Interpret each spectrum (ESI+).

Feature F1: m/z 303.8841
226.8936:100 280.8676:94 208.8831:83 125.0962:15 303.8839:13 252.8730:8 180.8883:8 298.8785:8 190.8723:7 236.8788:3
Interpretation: Reads as inorganic or metal-containing ion. Confidence 0.80. Elutes at 1188 s.

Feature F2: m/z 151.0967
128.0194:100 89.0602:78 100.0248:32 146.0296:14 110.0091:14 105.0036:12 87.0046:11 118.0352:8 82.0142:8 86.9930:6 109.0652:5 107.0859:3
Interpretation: Composition C6H15O4+; not identified further. Some main peaks are unassigned, so the spectrum may be mixed. Elutes at 1202 s.

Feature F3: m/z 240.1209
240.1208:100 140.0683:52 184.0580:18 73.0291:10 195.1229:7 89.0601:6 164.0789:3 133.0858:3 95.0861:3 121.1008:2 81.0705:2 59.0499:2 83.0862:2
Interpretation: C10H19NNaO4+; most likely C10H19NO4 as [M+Na]+. No structure assigned. Another ion of the same compound would help confirm this. Confidence 0.89. Elutes at 1188 s.
Fragment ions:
  73.0291: C3H5O2+
  81.0705: C6H9+
  89.0601: C4H9O2+
  95.0861: C7H11+
  121.1008: C9H13+
  133.0858: C6H13O3+
  140.0683: C5H11NNaO2+
  184.0580: C6H11NNaO4+ loss of C4H8
  240.1208: C10H19NNaO4+ (precursor)

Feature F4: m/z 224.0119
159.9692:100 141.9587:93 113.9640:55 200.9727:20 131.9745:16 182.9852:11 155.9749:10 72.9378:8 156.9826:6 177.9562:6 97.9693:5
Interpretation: Reads as inorganic or metal-containing ion. Confidence 0.80. Elutes at 1193 s.

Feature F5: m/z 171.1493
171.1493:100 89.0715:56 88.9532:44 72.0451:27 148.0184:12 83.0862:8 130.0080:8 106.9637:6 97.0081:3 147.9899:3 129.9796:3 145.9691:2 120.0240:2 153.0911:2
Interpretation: Tentatively 3-Cyclohexyl-1,1-dimethylurea, CN(C)C(=O)NC1CCCCC1 (C9H18N2O, [M+H]+). Confidence 0.52. Elutes at 1198 s.
Fragment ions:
  72.0451: C3H6NO+ loss of C6H13N
  83.0862: C6H11+ loss of C3H8N2O
  89.0715: C3H9N2O+ loss of C6H10
  171.1493: C9H19N2O+ (precursor)
Candidates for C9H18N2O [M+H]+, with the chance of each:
  3-Cyclohexyl-1,1-dimethylurea, CN(C)C(=O)NC1CCCCC1 52%
  not listed 48%

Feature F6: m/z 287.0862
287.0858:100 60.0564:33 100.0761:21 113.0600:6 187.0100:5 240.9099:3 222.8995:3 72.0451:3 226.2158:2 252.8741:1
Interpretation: Small ions: 113.0600 C6H9O2+, 100.0761 C5H10NO+. No formula scored well. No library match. Elutes at 1196 s.

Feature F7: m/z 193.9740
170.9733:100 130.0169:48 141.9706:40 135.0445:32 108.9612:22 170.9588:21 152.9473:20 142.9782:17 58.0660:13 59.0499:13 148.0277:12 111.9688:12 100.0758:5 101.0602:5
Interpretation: No formula scored well. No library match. Elutes at 1201 s.

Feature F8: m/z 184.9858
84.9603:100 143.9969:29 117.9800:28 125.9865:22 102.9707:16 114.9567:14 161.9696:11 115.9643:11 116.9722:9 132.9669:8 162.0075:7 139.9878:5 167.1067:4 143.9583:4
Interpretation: Reads as inorganic or metal-containing ion. Confidence 0.80. Elutes at 1199 s.

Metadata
Organism: Piper nigrum
Acquired on: Q Exactive
Study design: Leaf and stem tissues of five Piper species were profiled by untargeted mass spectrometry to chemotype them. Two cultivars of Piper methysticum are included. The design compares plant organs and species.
Material: leaf
Study: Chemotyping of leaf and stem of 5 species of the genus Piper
